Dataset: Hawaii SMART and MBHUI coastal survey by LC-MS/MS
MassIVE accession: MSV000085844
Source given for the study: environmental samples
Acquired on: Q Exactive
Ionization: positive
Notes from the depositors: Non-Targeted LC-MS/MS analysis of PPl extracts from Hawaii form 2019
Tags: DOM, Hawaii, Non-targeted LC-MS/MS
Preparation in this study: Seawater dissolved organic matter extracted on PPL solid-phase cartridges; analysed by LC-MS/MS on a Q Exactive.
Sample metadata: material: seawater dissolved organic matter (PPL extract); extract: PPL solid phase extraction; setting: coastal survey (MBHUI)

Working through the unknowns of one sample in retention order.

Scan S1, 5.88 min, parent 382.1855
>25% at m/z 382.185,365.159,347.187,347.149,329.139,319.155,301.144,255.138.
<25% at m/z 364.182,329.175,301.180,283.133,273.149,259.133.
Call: Ion C19H28NO7+, likely [M+NH4]+ of C19H24O7; structure open.
Peaks:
  m/z 255.138 C17H19O2+
  m/z 259.133 C16H19O3+
  m/z 273.149 C17H21O3+
  m/z 283.133 C18H19O3+
  m/z 301.144 C18H21O4+
  m/z 319.155 C18H23O5+
  m/z 329.139 C19H21O5+
  m/z 347.149 C19H23O6+
  m/z 382.185 C19H28NO7+ (precursor)

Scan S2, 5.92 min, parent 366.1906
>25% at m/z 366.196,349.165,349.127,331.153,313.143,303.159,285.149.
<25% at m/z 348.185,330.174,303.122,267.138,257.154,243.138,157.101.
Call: Mass differences fit NH3 to 349.165, H2O + NH3 to 331.153. Small ions: 157.101 C12H13+. Formula: undetermined. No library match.

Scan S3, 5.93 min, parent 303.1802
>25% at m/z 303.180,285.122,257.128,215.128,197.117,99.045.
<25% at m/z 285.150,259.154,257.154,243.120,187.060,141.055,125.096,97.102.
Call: [M+H]+ of C15H26O6; best candidate, uncertain: Tributyrin (C4:0), CCCC(=O)OCC(COC(=O)CCC)OC(=O)CCC.
Peaks:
  m/z 97.102 C7H13+
  m/z 99.045 C5H7O2+
  m/z 125.096 C8H13O+
  m/z 141.055 C7H9O3+
  m/z 187.060 C8H11O5+
  m/z 197.117 C11H17O3+
  m/z 215.128 C11H19O4+
  m/z 303.180 C15H27O6+ (precursor)
Candidates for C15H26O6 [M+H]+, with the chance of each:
  0.61 Tributyrin (C4:0), CCCC(=O)OCC(COC(=O)CCC)OC(=O)CCC
  0.07 2,3-bis(2-methylpropanoyloxy)propyl 2-methylpropanoate, CC(C)C(=O)OCC(COC(=O)C(C)C)OC(=O)C(C)C
  0.03 propyl 3,4-di(butanoyloxy)butanoate, CCCOC(=O)CC(COC(=O)CCC)OC(=O)CCC
  0.29 something else
